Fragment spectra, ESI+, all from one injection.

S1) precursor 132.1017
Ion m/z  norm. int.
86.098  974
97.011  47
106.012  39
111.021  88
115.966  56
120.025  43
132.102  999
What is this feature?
Tentatively Leucine, CC(C)CC(N)C(=O)O or a related isomer (C6H13NO2, [M+H]+). This scan alone may not settle the call. Estimated probability 0.58. Eluted at 12.3 min.
Ranked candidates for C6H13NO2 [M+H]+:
Leucine, CC(C)CC(N)C(=O)O (58%)
Isoleucine, CCC(C)C(N)C(=O)O (8%)
none of these (34%)
Fragment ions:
86.098 = C5H12N+ (CH2O2 lost)
132.102 = precursor

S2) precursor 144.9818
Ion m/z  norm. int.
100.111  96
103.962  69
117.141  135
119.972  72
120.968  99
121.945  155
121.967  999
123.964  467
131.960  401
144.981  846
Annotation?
Likely inorganic or metal-containing ion. Estimated probability 0.80. Eluted at 12.8 min.

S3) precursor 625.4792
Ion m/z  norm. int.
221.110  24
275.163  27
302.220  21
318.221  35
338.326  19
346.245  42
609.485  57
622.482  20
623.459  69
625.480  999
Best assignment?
The ion is C38H66NaO5+. Another ion of the same compound would help confirm this. Eluted at 12.6 min.

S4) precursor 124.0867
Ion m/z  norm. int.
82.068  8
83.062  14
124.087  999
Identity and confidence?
The ion is C6H10N3+. This scan alone may not settle the call. Eluted at 12.8 min.

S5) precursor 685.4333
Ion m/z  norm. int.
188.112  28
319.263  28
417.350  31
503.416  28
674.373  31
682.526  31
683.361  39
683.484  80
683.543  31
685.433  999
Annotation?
The ion is C42H63NaO4P+. Another ion of the same compound would help confirm this. Eluted at 12.3 min.

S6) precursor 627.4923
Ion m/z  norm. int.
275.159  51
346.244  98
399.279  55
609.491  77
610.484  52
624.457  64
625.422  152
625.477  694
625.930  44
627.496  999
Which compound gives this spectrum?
Ion formula probably C38H68NaO5+. Another ion of the same compound would help confirm this. Eluted at 12.6 min.

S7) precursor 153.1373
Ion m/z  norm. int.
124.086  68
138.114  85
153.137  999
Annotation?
Ion formula probably C9H17N2+. Estimated probability 0.76. Eluted at 12.5 min.

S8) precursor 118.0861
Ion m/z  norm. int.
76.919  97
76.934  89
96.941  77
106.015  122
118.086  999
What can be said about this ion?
Ion formula probably C5H12NO2+. Eluted at 12.8 min.

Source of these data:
Source: Mus musculus
Instrument: maXis
Study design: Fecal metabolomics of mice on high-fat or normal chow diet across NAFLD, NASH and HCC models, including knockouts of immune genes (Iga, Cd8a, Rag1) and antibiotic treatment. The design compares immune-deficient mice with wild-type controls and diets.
Treatment: high-fat diet
Material: feces
Time: 6 months
Health: T1d, NASH driven HCC
Strain: C57Bl/6
Method: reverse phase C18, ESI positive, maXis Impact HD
Extract: ethanol-water (9:1)
Antibiotics: none
Project: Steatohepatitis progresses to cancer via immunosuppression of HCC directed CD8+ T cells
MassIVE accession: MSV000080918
